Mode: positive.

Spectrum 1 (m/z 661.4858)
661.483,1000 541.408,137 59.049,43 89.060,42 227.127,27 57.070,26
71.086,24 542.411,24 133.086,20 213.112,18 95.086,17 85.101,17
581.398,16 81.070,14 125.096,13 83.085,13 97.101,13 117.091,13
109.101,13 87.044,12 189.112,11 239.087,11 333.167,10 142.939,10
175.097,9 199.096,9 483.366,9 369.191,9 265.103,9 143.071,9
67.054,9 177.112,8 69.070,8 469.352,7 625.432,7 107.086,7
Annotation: Tentative composition C34H70NaO10+. RT = 8.7 min

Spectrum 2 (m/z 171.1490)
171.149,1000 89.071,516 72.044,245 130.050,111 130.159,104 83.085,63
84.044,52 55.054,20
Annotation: C9H19N2O+; most likely C9H18N2O as [M+H]+. No structure assigned. RT = 8.7 min.
Candidates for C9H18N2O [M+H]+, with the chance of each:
- 3-Cyclohexyl-1,1-dimethylurea, CN(C)C(=O)NC1CCCCC1: 0.24
- none of these: 0.76

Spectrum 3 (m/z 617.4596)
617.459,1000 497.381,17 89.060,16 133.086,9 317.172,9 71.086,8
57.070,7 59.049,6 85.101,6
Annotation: Fragments: 497.381 C27H54NaO6+, 71.086 C5H11+. C32H66NaO9+; most likely C32H66O9 as [M+Na]+. No structure assigned. Likely class: Organooxygen compounds. RT = 8.7 min.
Candidates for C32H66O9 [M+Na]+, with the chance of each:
- CCCCCCCCCCCCCCCCOCCOCCOCCOCCOCCOCCOCCOCCO: 0.49
- CCCCCCCCCCCCCOCC(C)OCC(C)OCC(C)OCCOCCOCCOCCOCCO: 0.03
- none of these: 0.48

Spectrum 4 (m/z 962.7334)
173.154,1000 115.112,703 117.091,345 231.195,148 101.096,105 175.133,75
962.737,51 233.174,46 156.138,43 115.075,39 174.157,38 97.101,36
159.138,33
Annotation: Peaks explained: 173.154 C10H21O2+, 115.112 C7H15O+. Tentative composition C49H104NO16+. RT = 8.8 min.
Candidates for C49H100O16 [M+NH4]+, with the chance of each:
- CCCCOCC(C)OCC(C)OCC(C)OCC(C)OCC(C)OCC(C)OCC(C)OCC(C)OCC(C)OCC(C)OCC(C)OCC(C)OCC(C)OCC(C)OCC(C)O (in silico): 0.13
- none of these: 0.87

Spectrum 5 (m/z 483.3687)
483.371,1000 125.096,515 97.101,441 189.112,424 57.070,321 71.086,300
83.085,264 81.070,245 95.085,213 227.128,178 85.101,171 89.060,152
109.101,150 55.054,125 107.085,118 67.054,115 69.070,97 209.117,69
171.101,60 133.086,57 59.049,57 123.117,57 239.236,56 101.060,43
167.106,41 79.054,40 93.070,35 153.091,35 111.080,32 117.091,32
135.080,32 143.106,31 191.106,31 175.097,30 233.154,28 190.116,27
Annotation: By mass alone: 125.096 C8H13O+, 97.101 C7H13+, 83.085 C6H11+, 71.086 C5H11+, 57.070 C4H9+. Tentative formulas, best first: C28H51O6+ 0.68. The first would be C28H50O6 as [M+H]+. RT = 8.7 min

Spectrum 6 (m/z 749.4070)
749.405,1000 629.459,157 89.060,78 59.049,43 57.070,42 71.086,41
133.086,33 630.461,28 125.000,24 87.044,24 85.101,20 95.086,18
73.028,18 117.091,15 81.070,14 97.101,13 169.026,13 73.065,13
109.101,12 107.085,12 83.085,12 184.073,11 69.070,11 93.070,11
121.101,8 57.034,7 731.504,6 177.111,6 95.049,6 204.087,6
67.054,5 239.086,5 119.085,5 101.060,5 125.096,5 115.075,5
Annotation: By mass alone: 133.086 C6H13O3+, 89.060 C4H9O2+, 71.086 C5H11+, 59.049 C3H7O+, 57.070 C4H9+. Often a marker: 133.086 (polyethylene glycol unit), 89.060 (polyethylene glycol unit); isomers are possible. RT = 8.8 min

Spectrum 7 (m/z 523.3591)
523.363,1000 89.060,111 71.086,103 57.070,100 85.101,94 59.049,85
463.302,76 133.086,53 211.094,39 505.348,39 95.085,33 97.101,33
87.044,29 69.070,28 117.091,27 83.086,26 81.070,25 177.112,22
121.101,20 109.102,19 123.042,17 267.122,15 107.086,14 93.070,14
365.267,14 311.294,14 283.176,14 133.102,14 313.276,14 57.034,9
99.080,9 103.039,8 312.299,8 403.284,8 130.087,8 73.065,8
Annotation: Losses from the precursor: H2O to 505.348. Assigned ions: 85.101 C6H13+, 71.086 C5H11+, 59.049 C3H7O+, 57.070 C4H9+. Tentative composition C28H52NaO7+. RT = 8.7 min

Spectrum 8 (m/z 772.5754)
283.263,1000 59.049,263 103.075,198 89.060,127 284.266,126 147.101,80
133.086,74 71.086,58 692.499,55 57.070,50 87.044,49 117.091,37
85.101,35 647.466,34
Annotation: By mass alone: 147.101 C7H15O3+, 133.086 C6H13O3+, 103.075 C5H11O2+, 89.060 C4H9O2+, 59.049 C3H7O+. RT = 8.7 min

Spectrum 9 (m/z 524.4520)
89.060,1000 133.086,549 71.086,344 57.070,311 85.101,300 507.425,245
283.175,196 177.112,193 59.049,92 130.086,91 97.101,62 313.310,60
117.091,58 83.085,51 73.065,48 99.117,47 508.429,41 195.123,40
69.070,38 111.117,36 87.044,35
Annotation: Losses from the precursor: NH3 to 507.425. Fragment formulas: 507.425 C28H59O7+, 85.101 C6H13+, 71.086 C5H11+, 57.070 C4H9+. Tentatively CCCCCCCCCCCCCCCCOCCOCCOCCOCCOCCOCCO or a related isomer (C28H58O7, [M+NH4]+). Likely class: Organooxygen compounds. RT = 8.7 min.
Candidates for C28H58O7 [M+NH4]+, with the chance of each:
- CCCCCCCCCCCCCCCCOCCOCCOCCOCCOCCOCCO: 0.55
- none of these: 0.45

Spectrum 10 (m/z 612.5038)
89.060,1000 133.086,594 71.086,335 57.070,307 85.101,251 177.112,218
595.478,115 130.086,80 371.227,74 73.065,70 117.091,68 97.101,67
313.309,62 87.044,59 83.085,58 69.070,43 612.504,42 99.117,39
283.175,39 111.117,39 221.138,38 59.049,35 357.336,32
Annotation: Losses from the precursor: NH3 to 595.478. Tentatively CCCCCCCCCCCCOCCOCCOCCOCCOCCOCCOCCOCCOCCCC or a related isomer (C32H66O9, [M+NH4]+). Likely class: Organooxygen compounds. RT = 8.7 min.
Candidates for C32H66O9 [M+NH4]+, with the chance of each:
- CCCCCCCCCCCCOCCOCCOCCOCCOCCOCCOCCOCCOCCCC: 0.63
- CCCCCCCCCCCCCCCCOCCOCCOCCOCCOCCOCCOCCOCCO: 0.04
- none of these: 0.33

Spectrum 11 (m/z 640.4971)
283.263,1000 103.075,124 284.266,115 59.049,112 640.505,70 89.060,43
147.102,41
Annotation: Fragment formulas: 283.263 C18H35O2+, 103.075 C5H11O2+, 89.060 C4H9O2+, 59.049 C3H7O+. Tentatively CCCCCCCCCCCCCCCC(=O)OCCOCCOCCOCCOCCOCCOCCOCCOC or a related isomer (C33H66O10, [M+NH4]+). RT = 8.8 min.
Candidates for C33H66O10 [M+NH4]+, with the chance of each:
- CCCCCCCCCCCCCCCC(=O)OCCOCCOCCOCCOCCOCCOCCOCCOC: 0.64
- none of these: 0.36

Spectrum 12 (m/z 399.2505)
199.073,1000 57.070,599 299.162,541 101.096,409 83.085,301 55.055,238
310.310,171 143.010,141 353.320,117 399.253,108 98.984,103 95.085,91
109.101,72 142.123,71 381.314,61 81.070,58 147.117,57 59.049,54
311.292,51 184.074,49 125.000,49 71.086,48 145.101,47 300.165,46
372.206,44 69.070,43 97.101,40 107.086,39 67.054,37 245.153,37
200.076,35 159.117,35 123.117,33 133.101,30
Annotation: [M+H]+ of C18H39O7P, probably Tri(butoxyethyl)phosphate, CCCCOCCOP(=O)(OCCOCCCC)OCCOCCCC. RT = 8.7 min.
Candidates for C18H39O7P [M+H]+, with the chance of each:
- Tri(butoxyethyl)phosphate, CCCCOCCOP(=O)(OCCOCCCC)OCCOCCCC: 0.77
- none of these: 0.23

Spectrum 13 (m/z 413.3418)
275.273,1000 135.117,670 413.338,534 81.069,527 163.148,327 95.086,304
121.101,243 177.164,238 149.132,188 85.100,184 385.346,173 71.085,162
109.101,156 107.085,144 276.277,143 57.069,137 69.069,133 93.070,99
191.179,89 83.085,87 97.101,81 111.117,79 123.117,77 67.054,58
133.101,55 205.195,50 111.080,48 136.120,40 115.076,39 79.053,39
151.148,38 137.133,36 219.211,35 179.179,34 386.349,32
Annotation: Losses from the precursor: CO to 385.346. By mass alone: 163.148 C12H19+, 149.132 C11H17+, 135.117 C10H15+, 121.101 C9H13+, 95.086 C7H11+. RT = 8.8 min

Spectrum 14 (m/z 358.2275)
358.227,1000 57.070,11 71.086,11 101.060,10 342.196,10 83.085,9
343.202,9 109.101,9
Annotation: Tentative composition C24H28N3+. RT = 8.8 min.
Candidates, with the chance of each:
- CNc1ccc(C(=C2C=CC(=[N+](C)C)C=C2)c2ccc(N(C)C)cc2)cc1 as [M]+: 0.20
- CC(C)(C)c1ccc2c(c1)C(=Nc1[nH]cc3cc(C(C)(C)C)ccc13)N=C2 as [M+H]+: 0.03
- CC(C)(C)c1ccc2c(c1)C(=Nc1[nH]cc3ccc(C(C)(C)C)cc13)N=C2 as [M+H]+: 0.03
- CC(C)(C)c1ccc2c(c1)C=NC2=Nc1[nH]cc2cc(C(C)(C)C)ccc12 as [M+H]+: 0.03
- none of these: 0.71

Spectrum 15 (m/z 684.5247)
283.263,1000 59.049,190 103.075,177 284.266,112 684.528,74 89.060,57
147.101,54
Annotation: Peaks explained: 283.263 C18H35O2+, 103.075 C5H11O2+, 89.060 C4H9O2+, 59.049 C3H7O+. Tentatively CCCCCCCCCCCCCCCC(=O)OCCOCCOCCOCCOCCOCCOCCOCCOCCOC or a related isomer (C35H70O11, [M+NH4]+). RT = 8.8 min.
Candidates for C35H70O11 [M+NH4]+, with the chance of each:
- CCCCCCCCCCCCCCCC(=O)OCCOCCOCCOCCOCCOCCOCCOCCOCCOC: 0.66
- none of these: 0.34

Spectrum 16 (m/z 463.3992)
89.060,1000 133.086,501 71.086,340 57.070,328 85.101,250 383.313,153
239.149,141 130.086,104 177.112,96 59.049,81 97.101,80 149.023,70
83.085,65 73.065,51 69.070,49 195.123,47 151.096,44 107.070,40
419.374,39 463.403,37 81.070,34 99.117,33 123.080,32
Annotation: Tentatively 2-[2-[2-[2-(2-hexadecoxyethoxy)ethoxy]ethoxy]ethoxy]ethanol, CCCCCCCCCCCCCCCCOCCOCCOCCOCCOCCO or a related isomer (C26H54O6, [M+H]+). Likely class: Organooxygen compounds. RT = 8.8 min.
Candidates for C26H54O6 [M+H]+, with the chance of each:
- 2-[2-[2-[2-(2-hexadecoxyethoxy)ethoxy]ethoxy]ethoxy]ethanol, CCCCCCCCCCCCCCCCOCCOCCOCCOCCOCCO: 0.38
- none of these: 0.62

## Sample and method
Source given for the study: built environment
Acquired on: Q Exactive
Method: C18 positive ESI Q Exactive Plus
Surface location: floor_addIfOfficeOrLab
Setting: teaching building
Material: metal surface swab
Extract: 50% ethanol
Dataset: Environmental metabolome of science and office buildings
